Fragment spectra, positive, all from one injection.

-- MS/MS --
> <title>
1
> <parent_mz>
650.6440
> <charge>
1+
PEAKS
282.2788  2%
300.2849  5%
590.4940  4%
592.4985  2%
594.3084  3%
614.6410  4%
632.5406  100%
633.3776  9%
Ion formula probably C42H84NO3+. Some main peaks are unassigned, so the spectrum may be mixed. RT 25.3 min.

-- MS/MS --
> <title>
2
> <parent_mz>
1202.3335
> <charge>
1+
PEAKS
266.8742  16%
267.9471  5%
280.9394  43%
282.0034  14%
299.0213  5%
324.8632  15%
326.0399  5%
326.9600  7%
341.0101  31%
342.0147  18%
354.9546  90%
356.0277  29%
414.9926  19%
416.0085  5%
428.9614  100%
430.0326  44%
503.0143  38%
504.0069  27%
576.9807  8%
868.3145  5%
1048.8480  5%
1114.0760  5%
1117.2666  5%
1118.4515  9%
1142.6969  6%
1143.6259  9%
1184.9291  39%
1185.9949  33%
Likely siloxane background ion. A better scan would help confirm this. RT 25.7 min.

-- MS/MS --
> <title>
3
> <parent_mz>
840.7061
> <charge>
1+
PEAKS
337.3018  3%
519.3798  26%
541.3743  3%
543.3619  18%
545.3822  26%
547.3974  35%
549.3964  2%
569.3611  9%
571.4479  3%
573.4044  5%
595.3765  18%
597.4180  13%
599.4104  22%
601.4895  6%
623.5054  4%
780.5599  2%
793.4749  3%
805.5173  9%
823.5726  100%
Ion formula probably C53H94NO6+. Some main peaks are unassigned, so the spectrum may be mixed. RT 25.8 min.

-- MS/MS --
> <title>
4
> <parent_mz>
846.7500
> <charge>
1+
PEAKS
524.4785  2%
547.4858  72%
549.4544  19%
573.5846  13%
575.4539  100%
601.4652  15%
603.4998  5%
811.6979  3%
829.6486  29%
Ion formula probably C53H100NO6+. A better scan would help confirm this. RT 26.9 min.

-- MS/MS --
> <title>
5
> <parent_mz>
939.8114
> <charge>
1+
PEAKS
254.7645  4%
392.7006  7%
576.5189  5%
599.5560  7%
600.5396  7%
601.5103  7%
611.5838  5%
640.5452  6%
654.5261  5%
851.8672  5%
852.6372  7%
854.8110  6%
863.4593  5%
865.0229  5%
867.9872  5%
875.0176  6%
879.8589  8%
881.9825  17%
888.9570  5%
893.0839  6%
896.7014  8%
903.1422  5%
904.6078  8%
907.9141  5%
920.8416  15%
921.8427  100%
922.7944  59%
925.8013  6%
Ion formula probably C59H107N2O6+. This ion alone may not settle the call. RT 27.1 min.

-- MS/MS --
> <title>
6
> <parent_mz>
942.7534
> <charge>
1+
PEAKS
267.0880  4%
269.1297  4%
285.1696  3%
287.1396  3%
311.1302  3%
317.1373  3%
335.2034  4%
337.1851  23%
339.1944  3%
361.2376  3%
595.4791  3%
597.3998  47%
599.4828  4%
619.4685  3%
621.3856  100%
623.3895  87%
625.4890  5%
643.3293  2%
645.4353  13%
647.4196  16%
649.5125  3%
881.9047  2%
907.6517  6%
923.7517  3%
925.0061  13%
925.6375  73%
Ion formula probably C61H100NO6+. Some main peaks are unassigned, so the spectrum may be mixed. RT 26.0 min.

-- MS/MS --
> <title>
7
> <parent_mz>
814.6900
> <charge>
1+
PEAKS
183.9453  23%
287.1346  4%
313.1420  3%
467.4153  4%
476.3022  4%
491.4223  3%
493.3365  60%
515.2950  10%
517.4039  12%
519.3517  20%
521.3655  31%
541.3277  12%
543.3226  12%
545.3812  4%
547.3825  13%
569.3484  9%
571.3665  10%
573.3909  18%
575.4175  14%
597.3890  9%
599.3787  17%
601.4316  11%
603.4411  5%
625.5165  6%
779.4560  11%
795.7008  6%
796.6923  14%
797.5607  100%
Composition C51H92NO6+; not identified further. A better scan would help confirm this. Some main peaks are unassigned, so the spectrum may be mixed. RT 25.7 min.

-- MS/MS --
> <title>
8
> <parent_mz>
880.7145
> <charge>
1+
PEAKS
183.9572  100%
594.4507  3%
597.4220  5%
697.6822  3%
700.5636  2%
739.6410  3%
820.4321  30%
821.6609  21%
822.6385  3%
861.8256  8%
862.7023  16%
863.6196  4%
Composition C52H99NO7P+; not identified further. A better scan would help confirm this. RT 25.1 min.

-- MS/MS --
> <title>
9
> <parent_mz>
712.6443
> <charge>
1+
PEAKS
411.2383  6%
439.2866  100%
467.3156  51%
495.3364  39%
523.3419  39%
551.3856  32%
Ion formula probably C43H86NO6+. Some main peaks are unassigned, so the spectrum may be mixed. RT 25.8 min.

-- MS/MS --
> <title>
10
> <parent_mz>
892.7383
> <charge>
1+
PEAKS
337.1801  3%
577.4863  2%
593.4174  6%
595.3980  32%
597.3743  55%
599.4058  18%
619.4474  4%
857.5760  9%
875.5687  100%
Ion formula probably C57H98NO6+. Some main peaks are unassigned, so the spectrum may be mixed. RT 25.9 min.

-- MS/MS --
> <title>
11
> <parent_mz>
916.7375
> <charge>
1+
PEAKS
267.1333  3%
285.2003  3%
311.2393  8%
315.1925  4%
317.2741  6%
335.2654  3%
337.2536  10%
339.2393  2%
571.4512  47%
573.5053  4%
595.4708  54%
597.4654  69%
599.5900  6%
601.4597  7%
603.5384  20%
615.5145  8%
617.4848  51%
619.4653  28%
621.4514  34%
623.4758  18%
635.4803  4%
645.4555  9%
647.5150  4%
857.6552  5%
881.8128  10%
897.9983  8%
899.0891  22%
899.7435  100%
Ion formula probably C59H98NO6+. Class: Glycerolipids. RT 25.8 min.
Peaks:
  621.4514 = C40H61O5+
  615.5145 = C43H67O2+
  603.5384 = C42H69NO+•
  601.4597 = C41H61O3+
  597.4654 = C42H61O2+
  595.4708 = C39H63O4+
  573.5053 = C41H65O+
  571.4512 = C40H59O2+
  337.2536 = C24H33O+

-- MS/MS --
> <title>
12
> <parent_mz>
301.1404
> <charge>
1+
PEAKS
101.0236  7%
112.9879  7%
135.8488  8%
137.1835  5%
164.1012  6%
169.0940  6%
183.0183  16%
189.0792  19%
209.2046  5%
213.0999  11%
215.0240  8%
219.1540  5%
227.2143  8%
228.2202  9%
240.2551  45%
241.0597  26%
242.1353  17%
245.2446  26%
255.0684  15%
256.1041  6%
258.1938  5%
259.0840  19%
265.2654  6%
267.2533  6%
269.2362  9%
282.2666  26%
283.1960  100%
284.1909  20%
Ion formula probably C16H22NaO4+. A better scan would help confirm this. Some main peaks are unassigned, so the spectrum may be mixed. RT 25.1 min.

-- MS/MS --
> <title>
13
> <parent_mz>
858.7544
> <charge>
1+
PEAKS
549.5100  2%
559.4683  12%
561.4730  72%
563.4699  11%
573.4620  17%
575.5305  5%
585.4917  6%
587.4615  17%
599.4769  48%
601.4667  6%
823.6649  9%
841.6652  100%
Ion formula probably C54H100NO6+. Some main peaks are unassigned, so the spectrum may be mixed. RT 26.8 min.

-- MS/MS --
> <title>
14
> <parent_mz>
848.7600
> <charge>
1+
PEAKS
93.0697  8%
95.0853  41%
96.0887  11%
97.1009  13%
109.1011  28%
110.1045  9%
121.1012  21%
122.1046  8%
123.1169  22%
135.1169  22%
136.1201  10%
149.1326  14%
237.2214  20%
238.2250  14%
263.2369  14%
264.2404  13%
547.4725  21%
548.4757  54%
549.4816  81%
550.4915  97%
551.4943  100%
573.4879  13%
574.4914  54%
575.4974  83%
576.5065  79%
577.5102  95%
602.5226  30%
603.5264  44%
Composition C53H100NO6+; not identified further. The selected precursor is its M+2 isotope peak. RT 27.0 min.

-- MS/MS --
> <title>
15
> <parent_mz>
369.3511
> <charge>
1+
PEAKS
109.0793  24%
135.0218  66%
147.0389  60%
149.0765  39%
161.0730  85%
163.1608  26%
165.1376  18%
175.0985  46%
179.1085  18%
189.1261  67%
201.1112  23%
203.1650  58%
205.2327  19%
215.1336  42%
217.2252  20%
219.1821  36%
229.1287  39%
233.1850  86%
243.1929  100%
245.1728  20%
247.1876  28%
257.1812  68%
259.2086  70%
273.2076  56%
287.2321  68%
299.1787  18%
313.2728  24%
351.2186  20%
Composition C27H45+; not identified further. A better scan would help confirm this. Some main peaks are unassigned, so the spectrum may be mixed. RT 25.6 min.

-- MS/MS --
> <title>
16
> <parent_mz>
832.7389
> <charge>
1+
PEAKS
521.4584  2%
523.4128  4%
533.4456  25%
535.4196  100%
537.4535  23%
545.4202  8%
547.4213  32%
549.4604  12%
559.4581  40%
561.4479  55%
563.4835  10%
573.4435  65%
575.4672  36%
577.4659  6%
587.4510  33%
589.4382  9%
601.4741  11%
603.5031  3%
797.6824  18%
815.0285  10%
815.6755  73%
Composition C52H98NO6+; not identified further. A better scan would help confirm this. RT 26.9 min.

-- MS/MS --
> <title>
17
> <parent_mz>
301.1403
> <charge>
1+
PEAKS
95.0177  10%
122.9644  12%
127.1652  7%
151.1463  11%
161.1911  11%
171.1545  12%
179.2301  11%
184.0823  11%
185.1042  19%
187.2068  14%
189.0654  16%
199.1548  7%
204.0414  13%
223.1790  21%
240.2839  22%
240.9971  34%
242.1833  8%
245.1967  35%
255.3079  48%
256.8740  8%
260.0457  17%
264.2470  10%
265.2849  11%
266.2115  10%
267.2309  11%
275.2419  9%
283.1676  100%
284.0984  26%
Ion formula probably C16H22NaO4+. A better scan would help confirm this. Some main peaks are unassigned, so the spectrum may be mixed. RT 25.7 min.

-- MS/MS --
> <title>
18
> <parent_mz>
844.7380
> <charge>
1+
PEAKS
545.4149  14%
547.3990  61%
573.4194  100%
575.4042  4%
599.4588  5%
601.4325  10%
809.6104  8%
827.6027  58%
Composition C53H98NO6+; not identified further. A better scan would help confirm this. Some main peaks are unassigned, so the spectrum may be mixed. RT 26.5 min.

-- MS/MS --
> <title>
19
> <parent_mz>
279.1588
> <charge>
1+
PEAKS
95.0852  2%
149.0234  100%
[M+H]+ of C16H22O4; a weak lead is Dibutyl phthalate, CCCCOC(=O)c1ccccc1C(=O)OCCCC or something close to it. Class: Benzene and substituted derivatives. RT 25.3 min.
Ranked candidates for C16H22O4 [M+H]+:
  Dibutyl phthalate, CCCCOC(=O)c1ccccc1C(=O)OCCCC 52%
  Diisobutyl phthalate, CC(C)COC(=O)c1ccccc1C(=O)OCC(C)C 7%
  MEHP, CCCCC(CC)COC(=O)c1ccccc1C(=O)O 5%
  something else 36%
Peaks:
  149.0234 = C8H5O3+

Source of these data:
Instrument: LTQ Velos ETD
Run type: pooled QC
Method: LC-MS/MS lipidomics positive mode
Dataset: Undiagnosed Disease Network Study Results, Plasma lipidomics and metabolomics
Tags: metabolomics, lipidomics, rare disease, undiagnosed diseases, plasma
